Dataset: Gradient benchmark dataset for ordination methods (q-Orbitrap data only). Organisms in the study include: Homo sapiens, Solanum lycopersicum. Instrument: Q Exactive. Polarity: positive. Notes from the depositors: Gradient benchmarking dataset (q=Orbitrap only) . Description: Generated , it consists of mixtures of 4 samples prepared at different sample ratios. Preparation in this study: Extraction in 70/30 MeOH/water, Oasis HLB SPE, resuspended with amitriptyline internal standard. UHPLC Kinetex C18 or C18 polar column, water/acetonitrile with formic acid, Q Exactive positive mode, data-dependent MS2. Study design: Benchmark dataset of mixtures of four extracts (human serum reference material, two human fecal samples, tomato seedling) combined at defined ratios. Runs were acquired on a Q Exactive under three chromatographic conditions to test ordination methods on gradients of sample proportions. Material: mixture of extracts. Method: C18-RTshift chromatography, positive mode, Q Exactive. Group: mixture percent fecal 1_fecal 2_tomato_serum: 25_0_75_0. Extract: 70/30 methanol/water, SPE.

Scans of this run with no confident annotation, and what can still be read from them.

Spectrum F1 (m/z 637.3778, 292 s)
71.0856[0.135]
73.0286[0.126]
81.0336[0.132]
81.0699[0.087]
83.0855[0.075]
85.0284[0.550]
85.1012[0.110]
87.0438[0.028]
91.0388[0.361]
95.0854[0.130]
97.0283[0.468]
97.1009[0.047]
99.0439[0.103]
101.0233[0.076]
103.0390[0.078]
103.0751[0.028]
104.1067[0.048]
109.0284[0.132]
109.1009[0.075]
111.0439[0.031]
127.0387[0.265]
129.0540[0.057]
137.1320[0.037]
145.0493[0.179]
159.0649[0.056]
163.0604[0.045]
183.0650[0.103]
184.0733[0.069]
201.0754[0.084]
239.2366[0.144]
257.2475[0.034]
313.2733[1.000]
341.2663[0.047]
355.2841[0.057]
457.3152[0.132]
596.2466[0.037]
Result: Ion formula probably C31H57O13+.
Annotated peaks: 457.3152: C25H45O7+; 355.2841: C21H39O4+; 313.2733: C19H37O3+; 239.2366: C16H31O+; 201.0754: C9H13O5+; 183.0650: C9H11O4+; 163.0604: C6H11O5+; 159.0649: C7H11O4+; 145.0493: C6H9O4+; 129.0540: C6H9O3+; 127.0387: C6H7O3+; 109.1009: C8H13+; 109.0284: C6H5O2+; 103.0390: C4H7O3+; 101.0233: C4H5O3+; 99.0439: C5H7O2+; 97.1009: C7H13+; 97.0283: C5H5O2+; 95.0854: C7H11+; 91.0388: C3H7O3+; 85.1012: C6H13+; 85.0284: C4H5O2+; 83.0855: C6H11+; 81.0699: C6H9+; 81.0336: C5H5O+; 73.0286: C3H5O2+; 71.0856: C5H11+

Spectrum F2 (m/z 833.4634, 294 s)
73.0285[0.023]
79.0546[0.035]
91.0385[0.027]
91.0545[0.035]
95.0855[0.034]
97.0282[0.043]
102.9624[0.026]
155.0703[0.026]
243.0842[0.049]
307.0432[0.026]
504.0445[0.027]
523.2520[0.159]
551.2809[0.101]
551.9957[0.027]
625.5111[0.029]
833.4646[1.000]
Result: By mass alone: 155.0703 C8H11O3+, 97.0282 C5H5O2+, 95.0855 C7H11+, 91.0545 C7H7+, 91.0385 C3H7O3+, 79.0546 C6H7+, 73.0285 C3H5O2+.

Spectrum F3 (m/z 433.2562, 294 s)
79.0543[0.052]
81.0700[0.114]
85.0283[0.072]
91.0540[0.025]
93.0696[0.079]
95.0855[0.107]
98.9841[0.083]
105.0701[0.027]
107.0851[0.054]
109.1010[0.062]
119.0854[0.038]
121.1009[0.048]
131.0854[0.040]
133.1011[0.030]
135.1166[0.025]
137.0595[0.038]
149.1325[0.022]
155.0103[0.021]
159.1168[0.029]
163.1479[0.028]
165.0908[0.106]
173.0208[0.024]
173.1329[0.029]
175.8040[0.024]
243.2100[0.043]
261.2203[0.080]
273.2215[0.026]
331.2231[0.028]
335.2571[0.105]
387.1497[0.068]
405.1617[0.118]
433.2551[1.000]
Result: By mass alone: 173.1329 C13H17+, 163.1479 C12H19+, 159.1168 C12H15+, 149.1325 C11H17+, 131.0854 C10H11+, 119.0854 C9H11+, 109.1010 C8H13+, 107.0851 C8H11+, 105.0701 C8H9+, 95.0855 C7H11+, 93.0696 C7H9+, 91.0540 C7H7+, 85.0283 C4H5O2+, 81.0700 C6H9+, 79.0543 C6H7+.

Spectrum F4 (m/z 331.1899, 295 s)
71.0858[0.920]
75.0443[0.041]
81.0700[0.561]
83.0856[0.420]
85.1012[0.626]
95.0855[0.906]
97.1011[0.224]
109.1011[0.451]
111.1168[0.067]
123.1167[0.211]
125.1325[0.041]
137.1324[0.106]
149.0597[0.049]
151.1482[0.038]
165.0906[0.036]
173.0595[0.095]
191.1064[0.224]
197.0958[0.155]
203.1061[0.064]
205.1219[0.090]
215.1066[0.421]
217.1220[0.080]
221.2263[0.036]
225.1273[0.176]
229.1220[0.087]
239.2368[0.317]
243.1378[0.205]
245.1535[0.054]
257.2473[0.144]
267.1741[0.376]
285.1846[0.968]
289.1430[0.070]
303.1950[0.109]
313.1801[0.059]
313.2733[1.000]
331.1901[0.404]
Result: Composition C20H27O4+; not identified further. Likely class: Prenol lipids. This scan alone may not settle the call.
Annotated peaks: 331.1901: precursor; 313.1801: C20H25O3+; 303.1950: C19H27O3+; 289.1430: C17H21O4+; 285.1846: C19H25O2+; 267.1741: C19H23O+; 245.1535: C16H21O2+; 243.1378: C16H19O2+; 229.1220: C15H17O2+; 225.1273: C16H17O+; 217.1220: C14H17O2+; 215.1066: C14H15O2+; 205.1219: C13H17O2+; 203.1061: C13H15O2+; 197.0958: C14H13O+; 191.1064: C12H15O2+; 173.0595: C11H9O2+; 149.0597: C9H9O2+; 137.1324: C10H17+; 125.1325: C9H17+; 111.1168: C8H15+; 109.1011: C8H13+; 97.1011: C7H13+; 95.0855: C7H11+; 85.1012: C6H13+; 83.0856: C6H11+; 81.0700: C6H9+; 75.0443: C3H7O2+; 71.0858: C5H11+

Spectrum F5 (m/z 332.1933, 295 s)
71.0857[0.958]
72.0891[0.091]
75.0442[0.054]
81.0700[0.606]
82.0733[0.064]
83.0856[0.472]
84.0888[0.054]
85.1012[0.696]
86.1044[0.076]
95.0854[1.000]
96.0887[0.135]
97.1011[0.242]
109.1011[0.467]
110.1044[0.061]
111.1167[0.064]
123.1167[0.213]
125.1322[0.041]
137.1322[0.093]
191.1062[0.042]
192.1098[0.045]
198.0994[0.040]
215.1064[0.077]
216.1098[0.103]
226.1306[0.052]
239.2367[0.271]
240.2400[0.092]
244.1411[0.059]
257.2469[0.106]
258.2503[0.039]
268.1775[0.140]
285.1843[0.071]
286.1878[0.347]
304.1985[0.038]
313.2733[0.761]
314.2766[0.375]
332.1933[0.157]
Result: Ion formula probably C20H27O4+. The selected precursor is its M+1 isotope peak.

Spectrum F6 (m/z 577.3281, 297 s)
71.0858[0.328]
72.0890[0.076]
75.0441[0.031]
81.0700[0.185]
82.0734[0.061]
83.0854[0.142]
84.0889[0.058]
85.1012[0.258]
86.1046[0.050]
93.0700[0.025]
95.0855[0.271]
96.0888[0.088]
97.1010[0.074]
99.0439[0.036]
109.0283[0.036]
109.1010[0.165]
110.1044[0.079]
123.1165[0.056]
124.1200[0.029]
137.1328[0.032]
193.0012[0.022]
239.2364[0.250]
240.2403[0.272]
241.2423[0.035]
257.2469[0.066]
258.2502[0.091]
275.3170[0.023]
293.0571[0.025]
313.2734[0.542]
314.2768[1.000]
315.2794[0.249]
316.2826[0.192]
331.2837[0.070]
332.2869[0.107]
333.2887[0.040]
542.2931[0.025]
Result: By mass alone: 109.1010 C8H13+, 97.1010 C7H13+, 95.0855 C7H11+, 85.1012 C6H13+, 83.0854 C6H11+, 81.0700 C6H9+, 71.0858 C5H11+.

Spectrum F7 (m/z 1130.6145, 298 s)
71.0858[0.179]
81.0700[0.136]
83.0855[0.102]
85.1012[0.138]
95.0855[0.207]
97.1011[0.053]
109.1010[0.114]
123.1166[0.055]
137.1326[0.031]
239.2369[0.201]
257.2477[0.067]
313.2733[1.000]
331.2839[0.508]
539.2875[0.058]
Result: Tentatively the lipid SQMG 16:0 (C25H48O11S, [2M+NH4]+). This ion alone may not settle the call.
Annotated peaks: 331.2839: C19H39O4+; 313.2733: C19H37O3+; 257.2477: C16H33O2+; 239.2369: C16H31O+; 109.1010: C8H13+; 97.1011: C7H13+; 95.0855: C7H11+; 85.1012: C6H13+; 83.0855: C6H11+; 81.0700: C6H9+; 71.0858: C5H11+

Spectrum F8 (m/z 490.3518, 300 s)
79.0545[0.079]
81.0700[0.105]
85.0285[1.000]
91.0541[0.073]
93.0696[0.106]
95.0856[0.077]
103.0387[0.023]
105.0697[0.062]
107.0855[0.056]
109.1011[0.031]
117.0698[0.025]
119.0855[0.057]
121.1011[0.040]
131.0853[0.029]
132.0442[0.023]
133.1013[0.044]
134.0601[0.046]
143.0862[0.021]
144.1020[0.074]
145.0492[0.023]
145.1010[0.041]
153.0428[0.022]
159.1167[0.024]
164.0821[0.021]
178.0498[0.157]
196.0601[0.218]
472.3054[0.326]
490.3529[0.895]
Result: Tentatively the lipid CAR 22:5;O (C29H47NO5, [M+H]+).
Annotated peaks: 490.3529: precursor; 196.0601: C9H10NO4+; 178.0498: C9H8NO3+; 145.1010: C11H13+; 144.1020: C7H14NO2+; 134.0601: C8H8NO+; 119.0855: C9H11+; 107.0855: C8H11+; 105.0697: C8H9+; 95.0856: C7H11+; 93.0696: C7H9+; 91.0541: C7H7+; 85.0285: C4H5O2+; 81.0700: C6H9+; 79.0545: C6H7+

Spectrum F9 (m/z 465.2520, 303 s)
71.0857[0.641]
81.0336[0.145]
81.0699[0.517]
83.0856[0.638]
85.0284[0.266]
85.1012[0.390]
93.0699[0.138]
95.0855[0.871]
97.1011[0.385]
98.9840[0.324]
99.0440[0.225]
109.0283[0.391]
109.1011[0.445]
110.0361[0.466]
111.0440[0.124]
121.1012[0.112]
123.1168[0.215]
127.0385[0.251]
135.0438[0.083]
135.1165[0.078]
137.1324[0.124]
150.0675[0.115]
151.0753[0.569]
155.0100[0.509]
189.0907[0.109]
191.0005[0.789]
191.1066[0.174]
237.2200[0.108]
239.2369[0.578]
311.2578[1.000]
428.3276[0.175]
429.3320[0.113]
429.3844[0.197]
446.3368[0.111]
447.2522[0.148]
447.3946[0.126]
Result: By mass alone: 151.0753 C9H11O2+, 137.1324 C10H17+, 127.0385 C6H7O3+, 111.0440 C6H7O2+, 109.1011 C8H13+, 109.0283 C6H5O2+, 99.0440 C5H7O2+, 97.1011 C7H13+, 95.0855 C7H11+, 93.0699 C7H9+, 85.1012 C6H13+, 85.0284 C4H5O2+, 83.0856 C6H11+, 81.0699 C6H9+, 81.0336 C5H5O+, 71.0857 C5H11+.

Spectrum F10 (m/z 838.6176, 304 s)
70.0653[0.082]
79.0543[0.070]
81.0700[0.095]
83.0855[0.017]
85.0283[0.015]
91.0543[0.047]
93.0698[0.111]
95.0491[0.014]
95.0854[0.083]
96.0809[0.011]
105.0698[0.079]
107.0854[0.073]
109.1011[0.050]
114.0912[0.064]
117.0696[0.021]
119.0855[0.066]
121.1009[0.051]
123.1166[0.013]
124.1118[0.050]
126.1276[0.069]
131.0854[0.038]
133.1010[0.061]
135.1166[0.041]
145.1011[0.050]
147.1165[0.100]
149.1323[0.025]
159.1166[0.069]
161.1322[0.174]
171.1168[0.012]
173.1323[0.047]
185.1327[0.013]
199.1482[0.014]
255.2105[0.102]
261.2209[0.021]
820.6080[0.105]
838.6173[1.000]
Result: Neutral losses: H2O to 820.6080. By mass alone: 173.1323 C13H17+, 171.1168 C13H15+, 161.1322 C12H17+, 159.1166 C12H15+, 149.1323 C11H17+, 145.1011 C11H13+, 131.0854 C10H11+, 126.1276 C8H16N+, 124.1118 C8H14N+, 119.0855 C9H11+, 117.0696 C9H9+, 114.0912 C6H12NO+, 109.1011 C8H13+, 107.0854 C8H11+, 105.0698 C8H9+, 96.0809 C6H10N+, 95.0854 C7H11+, 95.0491 C6H7O+, 93.0698 C7H9+, 91.0543 C7H7+, 85.0283 C4H5O2+, 83.0855 C6H11+, 81.0700 C6H9+, 79.0543 C6H7+, 70.0653 C4H8N+.

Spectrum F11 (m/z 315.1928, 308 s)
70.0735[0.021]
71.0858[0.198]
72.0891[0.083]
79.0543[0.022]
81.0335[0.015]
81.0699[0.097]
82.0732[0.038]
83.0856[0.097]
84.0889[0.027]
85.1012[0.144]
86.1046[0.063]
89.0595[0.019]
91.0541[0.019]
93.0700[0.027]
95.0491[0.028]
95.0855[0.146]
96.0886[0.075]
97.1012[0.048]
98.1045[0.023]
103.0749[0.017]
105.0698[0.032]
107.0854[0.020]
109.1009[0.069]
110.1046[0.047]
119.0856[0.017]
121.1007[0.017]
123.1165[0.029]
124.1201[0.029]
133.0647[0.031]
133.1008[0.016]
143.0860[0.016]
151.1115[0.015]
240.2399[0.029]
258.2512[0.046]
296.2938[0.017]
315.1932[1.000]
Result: Ion formula probably C18H28NaO3+. This ion alone may not settle the call.
Annotated peaks: 315.1932: precursor; 151.1115: C10H15O+; 143.0860: C11H11+; 133.0647: C9H9O+; 119.0856: C9H11+; 109.1009: C8H13+; 107.0854: C8H11+; 105.0698: C8H9+; 103.0749: C5H11O2+; 97.1012: C7H13+; 95.0855: C7H11+; 95.0491: C6H7O+; 93.0700: C7H9+; 91.0541: C7H7+; 85.1012: C6H13+; 83.0856: C6H11+; 81.0699: C6H9+; 81.0335: C5H5O+; 79.0543: C6H7+; 71.0858: C5H11+

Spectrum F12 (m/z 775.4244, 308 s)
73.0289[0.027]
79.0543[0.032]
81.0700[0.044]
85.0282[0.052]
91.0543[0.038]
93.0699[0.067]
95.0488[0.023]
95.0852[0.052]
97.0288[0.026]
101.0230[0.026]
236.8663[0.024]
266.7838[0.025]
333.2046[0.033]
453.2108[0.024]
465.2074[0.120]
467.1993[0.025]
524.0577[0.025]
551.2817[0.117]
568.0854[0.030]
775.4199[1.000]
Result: Ion formula probably C40H64NaO13+.
Annotated peaks: 775.4199: precursor; 551.2817: C27H44NaO10+; 453.2108: C23H33O9+; 333.2046: C20H29O4+; 101.0230: C4H5O3+; 97.0288: C5H5O2+; 95.0852: C7H11+; 95.0488: C6H7O+; 93.0699: C7H9+; 91.0543: C7H7+; 85.0282: C4H5O2+; 81.0700: C6H9+; 79.0543: C6H7+; 73.0289: C3H5O2+

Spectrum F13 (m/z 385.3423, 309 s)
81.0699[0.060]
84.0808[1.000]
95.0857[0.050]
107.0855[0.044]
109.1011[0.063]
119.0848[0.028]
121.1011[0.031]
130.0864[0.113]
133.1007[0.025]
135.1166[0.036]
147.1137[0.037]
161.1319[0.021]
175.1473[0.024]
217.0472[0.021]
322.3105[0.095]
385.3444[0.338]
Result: C22H45N2O3+; most likely C22H44N2O3 as [M+H]+. No structure assigned.
Annotated peaks: 385.3444: precursor; 322.3105: C21H40NO+; 130.0864: C6H12NO2+; 109.1011: C8H13+; 107.0855: C8H11+; 95.0857: C7H11+; 84.0808: C5H10N+; 81.0699: C6H9+
Ranked candidates for C22H44N2O3 [M+H]+: 0.18 2-amino-6-(hexadecanoylamino)hexanoic acid, CCCCCCCCCCCCCCCC(=O)NCCCCC(N)C(=O)O; 0.12 Lys-C16:0, CCCCCCCCCCCCCCCC(=O)NC(CCCCN)C(=O)O; 0.70 not listed

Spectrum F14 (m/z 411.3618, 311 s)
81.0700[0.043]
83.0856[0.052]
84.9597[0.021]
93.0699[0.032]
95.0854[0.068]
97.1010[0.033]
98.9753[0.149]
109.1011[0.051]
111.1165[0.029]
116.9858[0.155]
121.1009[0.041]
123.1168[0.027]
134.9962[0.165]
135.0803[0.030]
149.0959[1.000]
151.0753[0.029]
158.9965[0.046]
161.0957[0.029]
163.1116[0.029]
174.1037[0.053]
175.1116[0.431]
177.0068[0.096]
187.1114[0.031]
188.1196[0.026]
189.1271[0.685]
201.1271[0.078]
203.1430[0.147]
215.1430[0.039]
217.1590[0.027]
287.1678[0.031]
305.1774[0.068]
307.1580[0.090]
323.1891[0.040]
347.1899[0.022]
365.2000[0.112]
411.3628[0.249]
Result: [M+H]+ of C29H46O; a weak lead is CC(C)=CCCC(C)CCCC(C)=CCCC1(C)CCc2cc(C)c(C)c(C)c2O1 or something close to it. Likely class: Prenol lipids.
Annotated peaks: 411.3628: precursor; 203.1430: C14H19O+; 201.1271: C14H17O+; 189.1271: C13H17O+; 175.1116: C12H15O+; 149.0959: C10H13O+; 109.1011: C8H13+; 95.0854: C7H11+; 83.0856: C6H11+; 81.0700: C6H9+
Ranked candidates: 0.09 CC(C)=CCCC(C)CCCC(C)=CCCC1(C)CCc2cc(C)c(C)c(C)c2O1 as [M+H]+; 0.06 CC(C)=CCCC(C)CCCC(C)CCCC1(C)CCc2c(C)c(O)c(C)c(C)c2O1 as [M+H-H2O]+; 0.03 CC(C)=CCCC(C)CCCC(C)=CCCC1(C)CCc2c(C)cc(C)c(C)c2O1 as [M+H]+ (in silico); 0.82 not listed

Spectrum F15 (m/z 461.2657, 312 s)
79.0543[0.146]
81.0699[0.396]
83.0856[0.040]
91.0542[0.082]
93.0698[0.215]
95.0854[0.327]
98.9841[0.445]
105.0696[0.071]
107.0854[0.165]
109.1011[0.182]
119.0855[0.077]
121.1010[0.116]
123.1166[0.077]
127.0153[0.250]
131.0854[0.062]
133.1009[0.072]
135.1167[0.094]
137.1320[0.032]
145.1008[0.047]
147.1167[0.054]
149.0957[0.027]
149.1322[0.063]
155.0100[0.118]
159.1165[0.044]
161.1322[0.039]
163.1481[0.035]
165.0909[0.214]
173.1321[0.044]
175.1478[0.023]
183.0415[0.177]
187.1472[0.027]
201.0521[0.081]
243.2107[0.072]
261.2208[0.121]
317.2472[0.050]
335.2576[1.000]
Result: [M+H]+ of C23H41O7P; a weak lead is CCC=CCC=CCC=CCCCCCCCC(=O)OCC(O)COP(=O)(O)OCC or something close to it.
Annotated peaks: 335.2576: C21H35O3+; 317.2472: C21H33O2+; 261.2208: C18H29O+; 243.2107: C18H27+; 201.0521: C5H14O6P+; 183.0415: C5H12O5P+; 173.1321: C13H17+; 165.0909: C10H13O2+; 159.1165: C12H15+; 155.0100: C3H8O5P+; 149.1322: C11H17+; 145.1008: C11H13+; 131.0854: C10H11+; 127.0153: C2H8O4P+; 119.0855: C9H11+; 109.1011: C8H13+; 107.0854: C8H11+; 105.0696: C8H9+; 98.9841: H4O4P+; 95.0854: C7H11+; 93.0698: C7H9+; 91.0542: C7H7+; 83.0856: C6H11+; 81.0699: C6H9+; 79.0543: C6H7+
Ranked candidates for C23H41O7P [M+H]+: 0.25 CCC=CCC=CCC=CCCCCCCCC(=O)OCC(O)COP(=O)(O)OCC; 0.04 CCC=CCC=CCC=CCCCCCCCC(=O)OC(CO)COP(=O)(O)OCC (in silico); 0.71 not listed

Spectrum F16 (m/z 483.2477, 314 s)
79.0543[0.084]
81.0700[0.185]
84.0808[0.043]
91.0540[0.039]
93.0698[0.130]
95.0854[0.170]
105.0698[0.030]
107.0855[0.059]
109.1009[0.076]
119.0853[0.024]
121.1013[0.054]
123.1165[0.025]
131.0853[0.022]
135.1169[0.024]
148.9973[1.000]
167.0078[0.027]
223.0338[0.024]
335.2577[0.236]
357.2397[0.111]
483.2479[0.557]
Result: Ion formula probably C23H41NaO7P+.
Annotated peaks: 483.2479: precursor; 335.2577: C21H35O3+; 148.9973: C2H7NaO4P+; 109.1009: C8H13+; 107.0855: C8H11+; 95.0854: C7H11+; 93.0698: C7H9+; 81.0700: C6H9+; 79.0543: C6H7+
Ranked candidates for C23H41O7P [M+Na]+: 0.47 CCC=CCC=CCC=CCCCCCCCC(=O)OCC(O)COP(=O)(O)OCC; 0.53 not listed
